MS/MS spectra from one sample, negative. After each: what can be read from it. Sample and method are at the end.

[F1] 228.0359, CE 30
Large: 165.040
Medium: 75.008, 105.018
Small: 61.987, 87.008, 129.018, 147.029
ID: By mass alone: 75.008 C2H3O3-. Tentative formulas, best first: C6H14NO4S2- (score 0.43, explains 92%). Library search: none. RT 8.9 min.

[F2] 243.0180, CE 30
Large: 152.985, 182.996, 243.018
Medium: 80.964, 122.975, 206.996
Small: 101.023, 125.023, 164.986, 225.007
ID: Neutral losses: C2H4O2 to 182.996, C6H10O5 to 80.964. Tentative formulas, best first: C6H11O8S- (score 0.89, explains 97%). If right, neutral C6H12O8S, [M-H]-. If C6H11O8S-: fragment formulas: 225.007 C6H9O7S-, 206.996 C6H7O6S-, 182.996 C4H7O6S-, 164.986 C4H5O5S-, 152.985 C3H5O5S-, 125.023 C6H5O3-, 122.975 C2H3O4S-, 101.023 C4H5O3-, 80.964 HO3S-. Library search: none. RT 8.9 min.

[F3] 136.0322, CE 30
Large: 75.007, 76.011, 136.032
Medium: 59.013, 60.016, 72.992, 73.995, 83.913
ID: Best ion formula, uncertain: C4H7O5-. What was isolated is the M+1 isotope of that ion. RT 9.0 min.

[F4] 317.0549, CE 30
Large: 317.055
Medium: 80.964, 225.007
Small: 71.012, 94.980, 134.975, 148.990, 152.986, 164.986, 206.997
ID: By mass alone: 71.012 C3H3O2-. Tentative formulas, best first: C10H13N4O6S- (score 0.11, explains 100%). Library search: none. RT 8.9 min.

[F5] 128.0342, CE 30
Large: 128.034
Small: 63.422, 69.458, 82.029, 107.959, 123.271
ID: Ion formula C5H6NO3-; adduct and structure open. A better scan would help confirm this. RT 8.9 min.

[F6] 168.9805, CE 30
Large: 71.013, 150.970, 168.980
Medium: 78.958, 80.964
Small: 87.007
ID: Likely 3-sulfolactic acid, O=C(O)C(O)CS(=O)(=O)O (C3H6O6S, [M-H]-). RT 9.0 min.
Assigned peaks: 71.013: C3H3O2-; 80.964: HO3S-; 150.970: C3H3O5S-; 168.980: C3H5O6S- (precursor)
Chance of each structure for C3H6O6S [M-H]-: 0.77 3-sulfolactic acid, O=C(O)C(O)CS(=O)(=O)O; 0.23 something else

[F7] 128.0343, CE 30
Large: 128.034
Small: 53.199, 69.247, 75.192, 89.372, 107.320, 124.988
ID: Best ion formula, uncertain: C5H6NO3-. A better scan would help confirm this. RT 9.0 min.

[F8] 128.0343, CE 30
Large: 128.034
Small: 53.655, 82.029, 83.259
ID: Ion formula C5H6NO3-; adduct and structure open. A better scan would help confirm this. RT 8.9 min.

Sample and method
Source: Arabidopsis thaliana
MS platform: Thermo Q Exactive HF hybrid Orbitrap
Sample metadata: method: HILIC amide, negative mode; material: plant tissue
Study: Arabidopsis Nit1 knockout metabolomics
